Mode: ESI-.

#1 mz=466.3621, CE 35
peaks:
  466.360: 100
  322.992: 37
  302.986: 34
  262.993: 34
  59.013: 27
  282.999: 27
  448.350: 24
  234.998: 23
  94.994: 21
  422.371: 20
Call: Ion formula probably C28H49O5-. What was isolated is the M+1 isotope of that ion. The spectrum may be mixed. Retention time: 642 s.

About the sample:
Species: Homo sapiens
MS platform: Thermo Orbitrap Fusion Lumos Tribrid
Sample metadata: material: bone marrow serum; time: day 28 after CAR T infusion; treatment: CD19 CAR T cell therapy; clinical group: leukemia, long-term responder to CD19 CAR T therapy; method: reversed-phase negative; sample source: Bone marrow serum
Data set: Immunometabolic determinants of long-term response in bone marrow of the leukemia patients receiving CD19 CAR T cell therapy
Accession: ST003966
